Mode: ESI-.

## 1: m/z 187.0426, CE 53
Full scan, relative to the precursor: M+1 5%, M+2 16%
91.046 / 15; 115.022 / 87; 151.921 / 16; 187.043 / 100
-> C8H11O3S-; most likely C8H12O3S as [M-H]-. No structure assigned. A better scan would help confirm this. It comes off at 2.1 min.
Fragment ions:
- 115.022 C5H7OS- (C3H4O2 lost)
- 187.043 C8H11O3S- precursor

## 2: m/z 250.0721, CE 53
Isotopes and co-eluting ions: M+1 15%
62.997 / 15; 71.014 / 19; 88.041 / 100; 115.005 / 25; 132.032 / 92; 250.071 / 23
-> [M-H]- of C12H13NO5, probably Phenylacetylaspartic acid, O=C(O)CC(NC(=O)Cc1ccccc1)C(=O)O. Class: Carboxylic acids and derivatives. It comes off at 2.1 min.
Fragment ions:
- 71.014 C3H3O2-
- 88.041 C3H6NO2-
- 115.005 C4H3O4- from *C(CC(=O)O)C(=O)O
- 250.071 C12H12NO5- precursor
Ranked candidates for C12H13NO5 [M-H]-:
- 0.84 Phenylacetylaspartic acid, O=C(O)CC(NC(=O)Cc1ccccc1)C(=O)O
- 0.16 something else

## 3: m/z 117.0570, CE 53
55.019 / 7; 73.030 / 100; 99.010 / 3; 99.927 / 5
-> No confident formula. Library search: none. The spectrum may be mixed. It comes off at 2.1 min.

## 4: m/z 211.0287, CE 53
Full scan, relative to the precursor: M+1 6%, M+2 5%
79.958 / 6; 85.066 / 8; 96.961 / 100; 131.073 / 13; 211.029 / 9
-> Likely inorganic or metal-containing ion. It comes off at 2.2 min.

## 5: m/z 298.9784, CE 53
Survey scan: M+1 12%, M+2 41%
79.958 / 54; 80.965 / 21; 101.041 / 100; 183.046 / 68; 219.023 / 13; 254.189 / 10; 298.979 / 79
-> Tentative composition C12H8ClO5S-. Class: Organic sulfuric acids and derivatives. It comes off at 2.2 min.
Fragment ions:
- 80.965 HO3S-
- 101.041 C8H5-
- 183.046 C12H7O2-
- 219.023 C12H8ClO2- (SO3 lost)
- 298.979 C12H8ClO5S- precursor

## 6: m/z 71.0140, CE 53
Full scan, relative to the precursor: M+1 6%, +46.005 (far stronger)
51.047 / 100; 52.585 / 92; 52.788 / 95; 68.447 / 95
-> Tentative composition C3H3O2-. Another ion of the same compound would help confirm this. Much of the strong signal is not assigned to this ion. It comes off at 2.2 min.

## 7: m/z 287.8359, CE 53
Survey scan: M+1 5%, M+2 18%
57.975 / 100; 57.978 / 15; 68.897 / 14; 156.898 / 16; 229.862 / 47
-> Likely inorganic or metal-containing ion. It comes off at 2.3 min.

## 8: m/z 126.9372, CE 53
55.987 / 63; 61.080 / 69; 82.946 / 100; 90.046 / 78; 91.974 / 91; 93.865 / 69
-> Likely inorganic or metal-containing ion. It comes off at 2.3 min.

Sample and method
Source: Rattus norvegicus
MS platform: Thermo Q Exactive Orbitrap
Run details: time: 3 weeks treatment; material: serum; treatment: vehicle (saline); health: chronic social isolation (depression model); chromatography: HILIC; SeQuant ZIC-HILIC (150 x 2.1mm,5um); group: Chronic social isolation
Project: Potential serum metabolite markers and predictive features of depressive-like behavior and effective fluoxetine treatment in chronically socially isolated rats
